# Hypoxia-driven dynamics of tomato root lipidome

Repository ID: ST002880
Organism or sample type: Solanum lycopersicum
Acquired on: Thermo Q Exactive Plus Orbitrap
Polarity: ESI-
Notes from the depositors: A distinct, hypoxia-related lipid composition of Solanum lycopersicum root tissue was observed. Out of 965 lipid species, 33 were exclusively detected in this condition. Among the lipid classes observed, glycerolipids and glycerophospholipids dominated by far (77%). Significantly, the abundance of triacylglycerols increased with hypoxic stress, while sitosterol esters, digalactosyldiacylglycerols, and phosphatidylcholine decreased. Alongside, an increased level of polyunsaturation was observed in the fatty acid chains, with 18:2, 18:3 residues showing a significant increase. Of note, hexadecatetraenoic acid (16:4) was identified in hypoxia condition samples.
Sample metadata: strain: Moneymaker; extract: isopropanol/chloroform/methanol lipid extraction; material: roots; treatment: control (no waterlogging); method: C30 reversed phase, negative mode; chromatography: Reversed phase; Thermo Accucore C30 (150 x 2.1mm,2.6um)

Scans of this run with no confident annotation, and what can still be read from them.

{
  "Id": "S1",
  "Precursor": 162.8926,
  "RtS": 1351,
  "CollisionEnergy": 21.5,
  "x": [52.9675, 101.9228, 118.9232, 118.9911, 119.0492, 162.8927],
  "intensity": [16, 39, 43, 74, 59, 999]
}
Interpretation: Likely inorganic or metal-containing ion. This scan alone may not settle the call.

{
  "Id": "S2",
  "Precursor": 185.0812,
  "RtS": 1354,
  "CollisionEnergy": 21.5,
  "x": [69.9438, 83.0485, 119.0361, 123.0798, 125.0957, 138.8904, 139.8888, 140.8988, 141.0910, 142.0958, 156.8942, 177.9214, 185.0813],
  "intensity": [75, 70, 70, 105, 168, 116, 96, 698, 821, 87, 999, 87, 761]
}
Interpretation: Mass differences fit CO2 to 141.0910.

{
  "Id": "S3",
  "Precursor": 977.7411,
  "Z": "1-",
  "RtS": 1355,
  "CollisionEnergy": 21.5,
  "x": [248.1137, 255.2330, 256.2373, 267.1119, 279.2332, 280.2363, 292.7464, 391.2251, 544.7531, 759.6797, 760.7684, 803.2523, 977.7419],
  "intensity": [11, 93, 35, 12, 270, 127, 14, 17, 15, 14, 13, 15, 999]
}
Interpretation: Tentatively CCCCCC=CCC=CCCCCCCCCCC(=O)OC(COC(=O)CCCCCCCC=CC=CCCCCCC)COP(=O)(O)OCCNC(=O)CCCCCCCCCCCCC or a related isomer (C57H104NO9P, [M-H]-). Class: Glycerophospholipids. What was isolated is the M+1 isotope of that ion.

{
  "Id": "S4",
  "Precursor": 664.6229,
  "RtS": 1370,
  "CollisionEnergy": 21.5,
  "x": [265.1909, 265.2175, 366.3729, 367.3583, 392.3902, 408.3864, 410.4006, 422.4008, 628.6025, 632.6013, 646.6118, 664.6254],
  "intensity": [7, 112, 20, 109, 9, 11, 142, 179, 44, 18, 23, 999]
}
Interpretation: Mass differences fit H2O to 646.6118, 2 H2O to 628.6025.

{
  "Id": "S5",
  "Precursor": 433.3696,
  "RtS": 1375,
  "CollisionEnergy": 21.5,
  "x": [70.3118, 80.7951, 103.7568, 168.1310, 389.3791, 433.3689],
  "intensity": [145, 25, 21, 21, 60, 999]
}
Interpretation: Ion formula C28H49O3-; adduct and structure open. This scan alone may not settle the call.

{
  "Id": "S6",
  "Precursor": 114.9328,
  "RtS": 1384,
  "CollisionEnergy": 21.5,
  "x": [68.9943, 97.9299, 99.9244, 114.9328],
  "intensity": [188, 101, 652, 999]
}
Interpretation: Likely inorganic or metal-containing ion. This scan alone may not settle the call.

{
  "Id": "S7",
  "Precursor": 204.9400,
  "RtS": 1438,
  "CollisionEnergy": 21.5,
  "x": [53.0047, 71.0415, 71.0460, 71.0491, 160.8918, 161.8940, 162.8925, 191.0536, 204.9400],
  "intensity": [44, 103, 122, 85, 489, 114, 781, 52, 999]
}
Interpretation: Likely inorganic or metal-containing ion. This scan alone may not settle the call.

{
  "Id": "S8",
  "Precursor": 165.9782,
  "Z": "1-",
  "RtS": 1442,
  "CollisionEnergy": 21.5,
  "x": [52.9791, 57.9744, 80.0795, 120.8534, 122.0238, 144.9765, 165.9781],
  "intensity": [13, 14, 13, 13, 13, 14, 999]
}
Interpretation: Likely inorganic or metal-containing ion.
